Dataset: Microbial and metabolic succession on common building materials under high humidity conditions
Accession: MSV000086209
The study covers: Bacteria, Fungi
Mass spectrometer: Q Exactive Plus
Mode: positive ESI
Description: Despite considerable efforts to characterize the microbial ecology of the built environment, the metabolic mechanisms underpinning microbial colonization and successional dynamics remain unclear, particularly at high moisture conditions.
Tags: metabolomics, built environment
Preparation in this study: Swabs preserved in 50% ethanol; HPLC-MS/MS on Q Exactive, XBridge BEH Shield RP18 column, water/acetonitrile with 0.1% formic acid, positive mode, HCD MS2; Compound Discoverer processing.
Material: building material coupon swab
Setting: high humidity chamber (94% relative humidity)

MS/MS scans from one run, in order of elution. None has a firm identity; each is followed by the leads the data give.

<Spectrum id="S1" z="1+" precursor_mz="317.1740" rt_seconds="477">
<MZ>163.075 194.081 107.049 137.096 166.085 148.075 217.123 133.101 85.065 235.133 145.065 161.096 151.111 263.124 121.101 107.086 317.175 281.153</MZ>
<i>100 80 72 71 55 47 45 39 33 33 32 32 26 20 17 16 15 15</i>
<ion>"C10H11O2+" "" "C7H7O+" "C9H13O+" "" "" "C14H17O2+" "C10H13+" "C5H9O+" "C14H19O3+" "C10H9O+" "C11H13O+" "C10H15O+" "" "C9H13+" "C8H11+" "C19H25O4+ precursor" "C19H21O2+"</ion>
</Spectrum>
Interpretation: Likely formula C19H24O4 ([M+H]+, ion C19H25O4+). (p = 0.82).
Candidates, with the chance of each: C=C(C)C(=O)CCC(C)=CC1OC(=O)CC12CC(C)C=CC2=O as [M+H]+ 7% | Rubrosterone, CC12CC(O)C(O)CC1C(=O)C=C1C2CCC2(C)C(=O)CCC12O as [M+H-H2O]+ 3% | other 90%

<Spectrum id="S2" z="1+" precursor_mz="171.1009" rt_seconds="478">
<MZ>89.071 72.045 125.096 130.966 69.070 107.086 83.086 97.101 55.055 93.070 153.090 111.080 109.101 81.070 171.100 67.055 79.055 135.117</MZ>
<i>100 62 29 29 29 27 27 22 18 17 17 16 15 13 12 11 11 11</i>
<ion>"" "" "C8H13O+" "" "C5H9+" "C8H11+" "C6H11+" "C7H13+" "C4H7+" "C7H9+" "C9H13O2+" "C7H11O+" "C8H13+" "C6H9+" "C9H15O3+ precursor" "C5H7+" "C6H7+" ""</ion>
</Spectrum>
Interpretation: Likely formula C9H14O3 ([M+H]+, ion C9H15O3+). (p = 0.80)

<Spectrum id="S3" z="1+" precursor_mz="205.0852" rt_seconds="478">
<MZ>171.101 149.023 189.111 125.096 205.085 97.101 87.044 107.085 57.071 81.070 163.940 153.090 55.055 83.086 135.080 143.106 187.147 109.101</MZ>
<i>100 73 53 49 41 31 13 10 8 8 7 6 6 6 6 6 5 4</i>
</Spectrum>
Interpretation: The ion is C12H13O3+.

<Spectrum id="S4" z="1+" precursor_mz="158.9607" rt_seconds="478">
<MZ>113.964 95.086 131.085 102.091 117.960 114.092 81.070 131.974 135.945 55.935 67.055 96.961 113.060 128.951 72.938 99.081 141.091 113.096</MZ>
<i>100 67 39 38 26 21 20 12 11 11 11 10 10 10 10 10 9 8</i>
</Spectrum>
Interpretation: Probably not a sample metabolite as such: iron adduct ion, FeC3H5NO3+. (p = 0.97)

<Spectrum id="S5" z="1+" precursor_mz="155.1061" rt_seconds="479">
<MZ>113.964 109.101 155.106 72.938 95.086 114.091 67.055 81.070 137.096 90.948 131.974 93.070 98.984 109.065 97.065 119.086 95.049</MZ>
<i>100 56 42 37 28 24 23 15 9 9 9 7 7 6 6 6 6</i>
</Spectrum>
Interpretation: Likely formula C9H14O2 ([M+H]+, ion C9H15O2+).

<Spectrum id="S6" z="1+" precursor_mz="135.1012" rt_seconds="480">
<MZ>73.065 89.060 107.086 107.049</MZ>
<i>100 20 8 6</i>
<ion>"C4H9O+ (*CCOCC)" "C4H9O2+" "" ""</ion>
</Spectrum>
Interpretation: Likely 2-(2-Ethoxyethoxy)ethanol, CCOCCOCCO (C6H14O3, [M+H]+). (p = 0.80).
Candidates for C6H14O3 [M+H]+, with the chance of each: 2-(2-Ethoxyethoxy)ethanol, CCOCCOCCO 80% | other 20%

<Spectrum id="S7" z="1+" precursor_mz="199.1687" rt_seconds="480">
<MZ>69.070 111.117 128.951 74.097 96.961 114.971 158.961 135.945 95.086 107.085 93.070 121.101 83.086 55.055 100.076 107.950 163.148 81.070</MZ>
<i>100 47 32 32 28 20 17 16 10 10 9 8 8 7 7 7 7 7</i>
<ion>"C5H9+" "C8H15+" "" "" "" "" "" "" "C7H11+" "C8H11+" "C7H9+" "C9H13+" "C6H11+" "C4H7+" "" "" "C12H19+" "C6H9+"</ion>
</Spectrum>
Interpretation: Likely formula C12H22O2 ([M+H]+, ion C12H23O2+). (p = 0.87)

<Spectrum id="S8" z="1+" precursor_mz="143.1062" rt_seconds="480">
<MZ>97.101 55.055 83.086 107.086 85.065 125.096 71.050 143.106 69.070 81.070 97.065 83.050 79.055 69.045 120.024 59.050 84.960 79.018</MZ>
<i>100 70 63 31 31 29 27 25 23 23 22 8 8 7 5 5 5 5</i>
<ion>"C7H13+" "C4H7+" "C6H11+" "C8H11+" "C5H9O+" "C8H13O+" "C4H7O+" "C8H15O2+ precursor" "C5H9+" "C6H9+" "C6H9O+" "C5H7O+" "C6H7+" "" "" "C3H7O+" "" ""</ion>
</Spectrum>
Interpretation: Likely formula C8H14O2 ([M+H]+, ion C8H15O2+). (p = 0.81)

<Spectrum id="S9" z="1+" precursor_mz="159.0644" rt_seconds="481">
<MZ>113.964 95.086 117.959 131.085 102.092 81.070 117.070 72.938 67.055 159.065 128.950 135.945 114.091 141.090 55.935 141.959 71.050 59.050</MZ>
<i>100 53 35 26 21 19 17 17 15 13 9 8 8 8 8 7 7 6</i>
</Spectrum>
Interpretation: The ion is C7H11O4+. A better scan would help confirm this.

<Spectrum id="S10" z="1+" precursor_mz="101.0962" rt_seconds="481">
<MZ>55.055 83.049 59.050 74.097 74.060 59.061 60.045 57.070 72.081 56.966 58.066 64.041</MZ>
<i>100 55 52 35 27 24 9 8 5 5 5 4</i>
<ion>"C4H7+" "" "C3H7O+" "" "" "" "" "C4H9+" "" "" "" ""</ion>
</Spectrum>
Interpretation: Likely formula C6H12O ([M+H]+, ion C6H13O+). (p = 0.73).
Candidates for C6H12O [M+H]+, with the chance of each: Methyl isobutyl ketone, CC(=O)CC(C)C 46% | other 54%

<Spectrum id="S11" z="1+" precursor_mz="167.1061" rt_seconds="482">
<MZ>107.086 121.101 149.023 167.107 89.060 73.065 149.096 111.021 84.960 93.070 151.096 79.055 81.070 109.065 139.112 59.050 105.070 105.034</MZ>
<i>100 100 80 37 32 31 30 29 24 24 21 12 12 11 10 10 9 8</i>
<ion>"C8H11+" "C9H13+" "" "C10H15O2+ precursor" "" "C4H9O+" "C10H13O+" "" "" "C7H9+" "" "C6H7+" "C6H9+" "C7H9O+" "C9H15O+" "C3H7O+" "C8H9+" "C7H5O+"</ion>
</Spectrum>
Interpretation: Likely formula C10H14O2 ([M+H]+, ion C10H15O2+). (p = 0.79).
Candidates for C10H14O2 [M+H]+, with the chance of each: C=C(C)C1CC(=O)C2(C)OC2C1 18% | Nepetalactone, CC1=COC(=O)C2C(C)CCC12 11% | Wine lactone, CC1=CC2OC(=O)C(C)C2CC1 7% | other 64%

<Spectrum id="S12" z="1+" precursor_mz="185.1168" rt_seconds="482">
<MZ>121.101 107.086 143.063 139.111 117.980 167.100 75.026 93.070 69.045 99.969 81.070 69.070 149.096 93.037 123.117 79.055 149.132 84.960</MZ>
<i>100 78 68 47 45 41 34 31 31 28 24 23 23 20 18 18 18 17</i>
<ion>"C9H13+" "C8H11+" "" "C9H15O+" "" "" "" "C7H9+" "" "" "C6H9+" "C5H9+" "C10H13O+" "" "C9H15+" "C6H7+" "" ""</ion>
</Spectrum>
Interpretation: Likely formula C10H16O3 ([M+H]+, ion C10H17O3+). (p = 0.80)

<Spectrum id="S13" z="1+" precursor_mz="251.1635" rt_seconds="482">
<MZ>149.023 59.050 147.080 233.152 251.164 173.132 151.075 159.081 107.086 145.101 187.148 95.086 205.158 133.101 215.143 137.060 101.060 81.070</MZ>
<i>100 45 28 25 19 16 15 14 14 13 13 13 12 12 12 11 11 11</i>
<ion>"" "C3H7O+" "C10H11O+" "" "C15H23O3+ precursor" "C13H17+" "C9H11O2+" "" "C8H11+" "C11H13+" "C14H19+" "C7H11+" "C14H21O+" "C10H13+" "C15H19O+" "C8H9O2+" "C5H9O2+" "C6H9+"</ion>
</Spectrum>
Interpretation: Likely formula C15H22O3 ([M+H]+, ion C15H23O3+). (p = 0.89)

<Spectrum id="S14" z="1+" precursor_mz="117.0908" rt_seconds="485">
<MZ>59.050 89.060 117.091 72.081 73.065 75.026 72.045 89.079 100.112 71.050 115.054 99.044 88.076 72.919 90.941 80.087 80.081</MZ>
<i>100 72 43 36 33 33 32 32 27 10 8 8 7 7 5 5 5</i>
<ion>"C3H7O+" "C4H9O2+" "C6H13O2+ precursor" "" "C4H9O+" "" "" "" "" "C4H7O+" "" "" "" "" "" "" ""</ion>
</Spectrum>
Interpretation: Tentative composition C6H13O2+. (p = 0.76)

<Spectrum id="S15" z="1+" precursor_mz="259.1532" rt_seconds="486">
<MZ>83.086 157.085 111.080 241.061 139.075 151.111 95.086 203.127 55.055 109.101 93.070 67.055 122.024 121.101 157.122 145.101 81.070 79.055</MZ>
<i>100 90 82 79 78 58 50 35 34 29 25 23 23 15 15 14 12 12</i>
<ion>"C6H11+" "C8H13O3+" "C7H11O+" "" "C8H11O2+" "C10H15O+" "C7H11+" "C10H19O4+" "C4H7+" "C8H13+" "C7H9+" "C5H7+" "" "C9H13+" "C9H17O2+" "C11H13+" "C6H9+" "C6H7+"</ion>
</Spectrum>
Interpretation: Likely formula C13H22O5 ([M+H]+, ion C13H23O5+). (p = 0.88)
